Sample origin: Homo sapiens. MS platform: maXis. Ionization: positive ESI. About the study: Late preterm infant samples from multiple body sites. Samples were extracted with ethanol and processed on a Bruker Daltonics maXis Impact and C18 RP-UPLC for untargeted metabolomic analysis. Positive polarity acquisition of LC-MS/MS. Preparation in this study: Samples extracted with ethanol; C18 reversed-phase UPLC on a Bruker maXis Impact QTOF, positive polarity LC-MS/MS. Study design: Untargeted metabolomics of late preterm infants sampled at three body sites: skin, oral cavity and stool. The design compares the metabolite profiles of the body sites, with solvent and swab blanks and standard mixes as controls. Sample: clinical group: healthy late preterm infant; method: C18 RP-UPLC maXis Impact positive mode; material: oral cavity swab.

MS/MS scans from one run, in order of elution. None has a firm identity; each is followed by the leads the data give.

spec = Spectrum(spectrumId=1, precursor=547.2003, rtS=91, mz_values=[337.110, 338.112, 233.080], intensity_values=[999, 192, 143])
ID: Tentative formulas, best first: C32H32KN2O4+, score 0.17. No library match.

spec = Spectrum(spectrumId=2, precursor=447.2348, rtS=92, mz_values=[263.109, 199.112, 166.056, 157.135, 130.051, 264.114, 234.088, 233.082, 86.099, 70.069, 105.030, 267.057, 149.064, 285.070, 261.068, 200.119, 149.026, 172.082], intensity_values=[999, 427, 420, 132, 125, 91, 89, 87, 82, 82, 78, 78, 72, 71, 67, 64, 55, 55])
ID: Probably not a sample metabolite as such: magnesium adduct ion, MgC15H36N4O8Na+. Confidence 0.65.

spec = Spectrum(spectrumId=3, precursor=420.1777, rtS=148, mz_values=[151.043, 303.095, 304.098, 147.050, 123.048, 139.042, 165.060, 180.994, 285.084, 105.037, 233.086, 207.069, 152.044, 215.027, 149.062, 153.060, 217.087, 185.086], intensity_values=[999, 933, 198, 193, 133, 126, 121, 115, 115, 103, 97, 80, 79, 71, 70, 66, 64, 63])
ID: Tentative formulas, best first: C21H24F2N3O4+, score 0.89. The first would be C21H23F2N3O4 as [M+H]+. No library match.

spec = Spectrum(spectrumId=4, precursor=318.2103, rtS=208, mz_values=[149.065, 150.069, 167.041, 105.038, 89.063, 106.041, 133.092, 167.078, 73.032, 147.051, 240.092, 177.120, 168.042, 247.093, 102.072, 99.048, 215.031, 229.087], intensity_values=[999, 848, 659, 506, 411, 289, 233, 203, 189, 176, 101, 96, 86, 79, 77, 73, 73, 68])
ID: Ion formula C19H28NO3+; adduct and structure open. Some main peaks are unassigned, so the spectrum may be mixed.

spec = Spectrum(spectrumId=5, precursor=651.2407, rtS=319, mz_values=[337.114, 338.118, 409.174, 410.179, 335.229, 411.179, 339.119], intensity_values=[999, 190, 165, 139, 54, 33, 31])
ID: Ion formula probably C34H36N4NaO8+. Confidence 0.64.

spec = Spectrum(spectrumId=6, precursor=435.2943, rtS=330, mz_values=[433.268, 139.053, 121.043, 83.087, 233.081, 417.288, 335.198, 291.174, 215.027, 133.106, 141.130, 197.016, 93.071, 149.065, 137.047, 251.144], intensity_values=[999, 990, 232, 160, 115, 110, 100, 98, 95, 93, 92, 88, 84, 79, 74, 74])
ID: Small ions: 93.071 C7H9+, 83.087 C6H11+. Formula: undetermined. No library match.

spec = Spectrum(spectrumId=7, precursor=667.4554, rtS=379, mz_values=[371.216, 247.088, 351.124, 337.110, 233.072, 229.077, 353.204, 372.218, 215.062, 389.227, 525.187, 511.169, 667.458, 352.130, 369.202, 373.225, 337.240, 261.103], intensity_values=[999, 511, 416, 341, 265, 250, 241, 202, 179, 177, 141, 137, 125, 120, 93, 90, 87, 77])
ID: Tentative formulas, best first: C34H68O10P+, score 0.74. The first would be C34H67O10P as [M+H]+. If C34H68O10P+: fragment formulas: 389.227 C16H38O8P+, 373.225 C19H33O7+, 371.216 C16H36O7P+, 369.202 C16H34O7P+, 337.240 C20H33O4+. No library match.
